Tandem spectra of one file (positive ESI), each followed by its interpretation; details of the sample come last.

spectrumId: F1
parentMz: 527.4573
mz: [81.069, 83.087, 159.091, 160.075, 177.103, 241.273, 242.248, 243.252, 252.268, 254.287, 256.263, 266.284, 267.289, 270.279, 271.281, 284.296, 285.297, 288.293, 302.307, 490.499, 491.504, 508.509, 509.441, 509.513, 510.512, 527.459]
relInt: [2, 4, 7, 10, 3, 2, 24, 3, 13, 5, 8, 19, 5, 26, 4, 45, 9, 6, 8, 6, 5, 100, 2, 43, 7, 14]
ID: The ion is C34H59N2O2+. Retention 585 s.

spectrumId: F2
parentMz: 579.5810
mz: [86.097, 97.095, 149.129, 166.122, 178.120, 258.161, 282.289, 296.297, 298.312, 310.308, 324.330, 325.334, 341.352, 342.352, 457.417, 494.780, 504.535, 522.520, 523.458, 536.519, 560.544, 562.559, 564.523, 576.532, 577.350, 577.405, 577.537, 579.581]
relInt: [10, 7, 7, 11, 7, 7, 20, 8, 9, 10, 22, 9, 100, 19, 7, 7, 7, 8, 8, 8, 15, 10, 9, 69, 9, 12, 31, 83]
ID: Tentative composition C37H75N2O2+. A better scan would help confirm this. Retention 625 s.

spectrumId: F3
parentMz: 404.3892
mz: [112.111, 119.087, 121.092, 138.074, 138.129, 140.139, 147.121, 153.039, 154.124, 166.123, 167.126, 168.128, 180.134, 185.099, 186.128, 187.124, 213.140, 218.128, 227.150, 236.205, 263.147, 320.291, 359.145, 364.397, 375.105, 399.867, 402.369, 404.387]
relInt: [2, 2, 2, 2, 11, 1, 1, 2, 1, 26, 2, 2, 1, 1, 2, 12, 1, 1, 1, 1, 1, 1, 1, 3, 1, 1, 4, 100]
label: ["C7H14N+", null, null, null, "C9H16N+", null, null, null, null, "C10H16NO+", null, null, null, null, null, null, null, null, null, null, null, null, null, null, null, null, null, "precursor"]
ID: Tentative composition C27H50NO+. Estimated probability 0.57. Retention 590 s.

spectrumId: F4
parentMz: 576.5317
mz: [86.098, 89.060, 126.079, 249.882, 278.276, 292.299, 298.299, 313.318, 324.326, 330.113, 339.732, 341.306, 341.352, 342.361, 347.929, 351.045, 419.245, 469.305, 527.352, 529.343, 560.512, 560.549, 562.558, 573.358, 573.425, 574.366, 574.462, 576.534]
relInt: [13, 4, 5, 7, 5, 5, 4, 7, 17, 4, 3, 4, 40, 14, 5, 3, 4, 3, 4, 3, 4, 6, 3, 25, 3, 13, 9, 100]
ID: Tentative composition C35H71NNaO3+. Another ion of the same compound would help confirm this. Retention 625 s.

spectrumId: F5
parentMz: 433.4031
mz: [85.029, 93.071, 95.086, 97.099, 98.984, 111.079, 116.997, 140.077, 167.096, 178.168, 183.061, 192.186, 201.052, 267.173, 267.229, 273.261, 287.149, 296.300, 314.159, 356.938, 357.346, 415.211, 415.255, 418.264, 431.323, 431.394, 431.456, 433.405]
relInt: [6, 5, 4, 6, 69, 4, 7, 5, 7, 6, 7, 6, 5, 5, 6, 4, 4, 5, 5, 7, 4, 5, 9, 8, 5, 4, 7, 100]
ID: Low-mass fragments fit 95.086 C7H11+. Retention 616 s.

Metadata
Sample origin: Homo sapiens
Mass spectrometer: maXis impact HD
Study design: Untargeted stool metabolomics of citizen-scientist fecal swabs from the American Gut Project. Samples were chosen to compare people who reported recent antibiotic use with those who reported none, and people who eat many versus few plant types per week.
Extract: 90% ethanol-water
Material: stool (fecal swab)
Method: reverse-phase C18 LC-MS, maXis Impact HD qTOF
Project: American Gut Phase 1 - Metabolomics
Tags: human, stool, fecal, metabolome
